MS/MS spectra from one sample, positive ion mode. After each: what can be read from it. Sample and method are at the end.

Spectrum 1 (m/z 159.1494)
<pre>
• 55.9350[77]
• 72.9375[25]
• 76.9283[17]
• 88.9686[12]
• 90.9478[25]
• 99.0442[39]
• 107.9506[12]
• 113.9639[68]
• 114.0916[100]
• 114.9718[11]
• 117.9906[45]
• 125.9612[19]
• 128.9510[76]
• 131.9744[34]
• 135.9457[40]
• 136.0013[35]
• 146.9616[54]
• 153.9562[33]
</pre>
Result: Reads as inorganic or metal-containing ion. tR 54 s.

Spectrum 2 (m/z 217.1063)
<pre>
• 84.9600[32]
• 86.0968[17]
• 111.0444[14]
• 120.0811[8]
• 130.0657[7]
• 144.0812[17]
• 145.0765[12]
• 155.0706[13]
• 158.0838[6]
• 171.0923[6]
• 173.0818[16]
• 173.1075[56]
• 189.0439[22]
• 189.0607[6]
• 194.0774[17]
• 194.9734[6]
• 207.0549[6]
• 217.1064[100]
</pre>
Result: Best ion formula, uncertain: C9H14N4NaO+. A better scan would help confirm this. tR 54 s.

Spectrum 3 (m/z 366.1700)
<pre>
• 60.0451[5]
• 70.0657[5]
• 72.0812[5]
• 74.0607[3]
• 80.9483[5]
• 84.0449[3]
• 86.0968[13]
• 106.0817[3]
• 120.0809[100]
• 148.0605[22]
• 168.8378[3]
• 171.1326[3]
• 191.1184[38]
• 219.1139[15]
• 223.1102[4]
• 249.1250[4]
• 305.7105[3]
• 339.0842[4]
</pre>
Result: Low-mass fragments fit 120.0809 C8H10N+, 86.0968 C5H12N+, 70.0657 C4H8N+, 60.0451 C2H6NO+. Commonly read as 120.0809 (phenylalanine immonium), though other structures fit. tR 55 s.

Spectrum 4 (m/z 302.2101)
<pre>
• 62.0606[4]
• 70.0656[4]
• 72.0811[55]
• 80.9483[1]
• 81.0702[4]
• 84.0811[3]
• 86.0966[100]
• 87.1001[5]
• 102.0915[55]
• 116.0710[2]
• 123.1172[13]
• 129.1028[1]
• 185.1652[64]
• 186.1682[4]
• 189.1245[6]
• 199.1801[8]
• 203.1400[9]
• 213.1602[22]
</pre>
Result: Best ion formula, uncertain: C14H28N3O4+. tR 55 s.
Ranked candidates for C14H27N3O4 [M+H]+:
Leu-Val-Ala, CC(C)CC(N)C(=O)NC(C(=O)NC(C)C(=O)O)C(C)C, p=9%
Leu-Ala-Val, CC(C)CC(N)C(=O)NC(C)C(=O)NC(C(=O)O)C(C)C, p=8%
Ile-Val-Ala, CCC(C)C(N)C(=O)NC(C(=O)NC(C)C(=O)O)C(C)C, p=6%
Val-Leu-Ala, CC(C)CC(NC(=O)C(N)C(C)C)C(=O)NC(C)C(=O)O, p=6%
Val-Ile-Ala, CCC(C)C(NC(=O)C(N)C(C)C)C(=O)NC(C)C(=O)O, p=6%
other, p=65%
Assigned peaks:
62.0606: C2H8NO+
70.0656: C4H8N+
72.0811: C4H10N+
86.0966: C5H12N+
102.0915: C5H12NO+
123.1172: C9H15+
185.1652: C10H21N2O+
189.1245: C8H17N2O3+
199.1801: C11H23N2O+
203.1400: C9H19N2O3+ loss of C5H9NO
213.1602: C11H21N2O2+ loss of C3H7NO2

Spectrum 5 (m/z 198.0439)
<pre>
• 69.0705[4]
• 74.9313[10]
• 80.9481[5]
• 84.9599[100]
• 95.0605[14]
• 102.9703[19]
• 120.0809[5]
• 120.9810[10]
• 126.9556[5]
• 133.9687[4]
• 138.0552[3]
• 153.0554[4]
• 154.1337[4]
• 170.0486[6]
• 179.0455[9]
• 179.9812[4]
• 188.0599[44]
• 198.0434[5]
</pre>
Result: Probably not a sample metabolite as such: calcium adduct ion, CaC7H12NO3+. tR 56 s.

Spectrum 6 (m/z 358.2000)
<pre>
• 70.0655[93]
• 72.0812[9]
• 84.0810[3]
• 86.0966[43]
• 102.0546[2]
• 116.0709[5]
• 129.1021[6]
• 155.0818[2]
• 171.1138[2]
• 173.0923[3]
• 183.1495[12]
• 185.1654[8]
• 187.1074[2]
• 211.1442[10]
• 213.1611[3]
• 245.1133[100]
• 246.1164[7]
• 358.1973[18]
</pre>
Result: Tentatively Ile-Pro-Glu, CCC(C)C(N)C(=O)N1CCCC1C(=O)NC(CCC(=O)O)C(=O)O or a related isomer (C16H27N3O6, [M+H]+). tR 56 s.
Ranked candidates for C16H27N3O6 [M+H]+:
Ile-Pro-Glu, CCC(C)C(N)C(=O)N1CCCC1C(=O)NC(CCC(=O)O)C(=O)O, p=13%
Leu-Pro-Glu, CC(C)CC(N)C(=O)N1CCCC1C(=O)NC(CCC(=O)O)C(=O)O, p=10%
other, p=77%
Assigned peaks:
70.0655: C4H8N+
72.0812: C4H10N+
86.0966: C5H12N+
116.0709: C5H10NO2+
129.1021: C6H13N2O+
183.1495: C10H19N2O+
185.1654: C10H21N2O+
211.1442: C11H19N2O2+
245.1133: C10H17N2O5+
358.1973: C16H28N3O6+ precursor

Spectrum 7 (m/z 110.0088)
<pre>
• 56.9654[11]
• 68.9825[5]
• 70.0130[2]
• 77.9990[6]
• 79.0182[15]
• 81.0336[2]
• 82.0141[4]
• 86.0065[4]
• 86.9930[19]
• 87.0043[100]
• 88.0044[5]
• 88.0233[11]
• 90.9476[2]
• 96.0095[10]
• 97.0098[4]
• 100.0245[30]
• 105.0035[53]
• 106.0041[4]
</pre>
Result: Probably not a sample metabolite as such: magnesium adduct ion, MgC3H4NO2+. tR 56 s.

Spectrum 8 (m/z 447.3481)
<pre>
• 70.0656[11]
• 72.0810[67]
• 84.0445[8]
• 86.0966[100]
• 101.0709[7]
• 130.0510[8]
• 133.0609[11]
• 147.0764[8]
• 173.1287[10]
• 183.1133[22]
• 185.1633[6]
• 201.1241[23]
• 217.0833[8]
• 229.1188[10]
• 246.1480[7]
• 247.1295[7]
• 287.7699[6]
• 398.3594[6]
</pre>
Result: Low-mass fragments fit 147.0764 C5H11N2O3+, 130.0510 C5H8NO3+, 101.0709 C4H9N2O+, 86.0966 C5H12N+, 84.0445 C4H6NO+, 72.0810 C4H10N+, 70.0656 C4H8N+. Commonly read as 86.0966 (leucine or isoleucine immonium), though other structures fit. tR 57 s.

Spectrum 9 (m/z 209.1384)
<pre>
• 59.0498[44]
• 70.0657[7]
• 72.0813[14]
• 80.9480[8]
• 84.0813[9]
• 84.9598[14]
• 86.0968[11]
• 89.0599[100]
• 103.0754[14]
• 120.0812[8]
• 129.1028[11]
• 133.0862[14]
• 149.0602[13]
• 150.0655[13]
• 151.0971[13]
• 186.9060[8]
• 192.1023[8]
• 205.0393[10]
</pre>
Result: Mass differences fit C3H9N to 150.0655. Low-mass fragments fit 129.1028 C6H13N2O+, 120.0812 C8H10N+, 89.0599 C4H9O2+, 86.0968 C5H12N+, 84.0813 C5H10N+, 72.0813 C4H10N+, 70.0657 C4H8N+, 59.0498 C3H7O+. Commonly read as 89.0599 (polyethylene glycol unit), though other structures fit. tR 58 s.

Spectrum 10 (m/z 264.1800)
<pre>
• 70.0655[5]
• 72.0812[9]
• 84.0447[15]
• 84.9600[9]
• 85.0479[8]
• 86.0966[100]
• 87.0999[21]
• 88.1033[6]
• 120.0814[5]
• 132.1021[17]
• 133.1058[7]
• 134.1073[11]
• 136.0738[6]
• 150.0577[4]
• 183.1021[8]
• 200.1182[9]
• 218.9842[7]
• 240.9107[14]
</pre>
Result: Best ion formula, uncertain: C12H26NO5+. tR 59 s.
Assigned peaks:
70.0655: C4H8N+
72.0812: C4H10N+
84.0447: C4H6NO+
86.0966: C5H12N+
120.0814: C8H10N+
132.1021: C6H14NO2+
183.1021: C10H15O3+ loss of C2H11NO2

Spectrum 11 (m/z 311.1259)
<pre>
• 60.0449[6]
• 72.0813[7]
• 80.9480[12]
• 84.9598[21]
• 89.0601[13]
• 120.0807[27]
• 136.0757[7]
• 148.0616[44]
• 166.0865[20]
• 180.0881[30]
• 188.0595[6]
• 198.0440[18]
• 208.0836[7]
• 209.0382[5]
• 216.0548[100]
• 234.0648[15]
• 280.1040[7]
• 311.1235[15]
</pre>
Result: Low-mass fragments fit 120.0807 C8H10N+, 89.0601 C4H9O2+, 72.0813 C4H10N+, 60.0449 C2H6NO+. Commonly read as 120.0807 (phenylalanine immonium), though other structures fit. tR 59 s.

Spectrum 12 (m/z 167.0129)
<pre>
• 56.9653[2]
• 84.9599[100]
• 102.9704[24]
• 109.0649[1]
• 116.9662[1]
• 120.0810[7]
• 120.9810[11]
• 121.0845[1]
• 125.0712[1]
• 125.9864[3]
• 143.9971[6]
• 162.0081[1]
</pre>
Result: Reads as inorganic or metal-containing ion. tR 60 s.

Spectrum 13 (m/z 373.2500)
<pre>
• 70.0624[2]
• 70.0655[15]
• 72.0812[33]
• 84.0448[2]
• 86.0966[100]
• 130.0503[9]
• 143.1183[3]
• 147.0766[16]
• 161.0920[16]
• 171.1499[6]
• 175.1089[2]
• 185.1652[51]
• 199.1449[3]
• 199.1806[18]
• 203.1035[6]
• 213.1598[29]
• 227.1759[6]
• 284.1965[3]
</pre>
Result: Low-mass fragments fit 171.1499 C9H19N2O+, 161.0920 C6H13N2O3+, 147.0766 C5H11N2O3+, 130.0503 C5H8NO3+, 86.0966 C5H12N+, 72.0812 C4H10N+, 70.0655 C4H8N+. Commonly read as 86.0966 (leucine or isoleucine immonium), though other structures fit. Candidate ion formulas, none certain: C22H33N2O3+, score 0.13. tR 62 s.

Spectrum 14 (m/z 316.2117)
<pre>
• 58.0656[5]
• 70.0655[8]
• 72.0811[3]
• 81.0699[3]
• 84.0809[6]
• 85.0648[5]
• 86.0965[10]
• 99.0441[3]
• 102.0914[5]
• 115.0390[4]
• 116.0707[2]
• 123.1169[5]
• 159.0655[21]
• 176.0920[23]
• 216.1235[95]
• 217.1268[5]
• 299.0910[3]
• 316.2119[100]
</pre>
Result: Tentatively COC(=O)CCC(=O)OCCN1C(C)(C)CC(O)CC1(C)C (C16H29NO5, [M+H]+). tR 63 s.
Ranked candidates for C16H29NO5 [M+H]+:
COC(=O)CCC(=O)OCCN1C(C)(C)CC(O)CC1(C)C, p=64%
C=C(CC(=O)OC)OOCCN1C(C)(C)CC(O)CC1(C)C, p=6%
COC(=O)CCC(=O)OCCN1C(C)(C)CCC(O)C1(C)C, p=3%
other, p=27%
Assigned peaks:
58.0656: C3H8N+
70.0655: C4H8N+
84.0809: C5H10N+
85.0648: C5H9O+
86.0965: C5H12N+
102.0914: C5H12NO+
115.0390: C5H7O3+
123.1169: C9H15+
159.0655: C7H11O4+
176.0920: C7H14NO4+
216.1235: C10H18NO4+
316.2119: C16H30NO5+ precursor

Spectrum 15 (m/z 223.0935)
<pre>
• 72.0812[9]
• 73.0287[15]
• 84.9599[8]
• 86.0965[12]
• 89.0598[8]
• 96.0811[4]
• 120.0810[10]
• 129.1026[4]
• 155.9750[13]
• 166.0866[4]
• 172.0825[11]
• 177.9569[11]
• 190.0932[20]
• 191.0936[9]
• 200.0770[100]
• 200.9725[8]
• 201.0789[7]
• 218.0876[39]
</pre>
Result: Low-mass fragments fit 89.0598 C4H9O2+, 73.0287 C3H5O2+. tR 63 s.

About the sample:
Source given for the study: environmental samples
Instrument: Q Exactive
Preparation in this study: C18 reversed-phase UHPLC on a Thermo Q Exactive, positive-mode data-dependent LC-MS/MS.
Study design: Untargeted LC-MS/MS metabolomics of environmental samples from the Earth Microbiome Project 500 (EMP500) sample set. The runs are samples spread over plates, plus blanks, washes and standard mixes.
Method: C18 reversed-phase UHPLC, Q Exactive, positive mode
Study: EMP 500 Metabolomics
Accession: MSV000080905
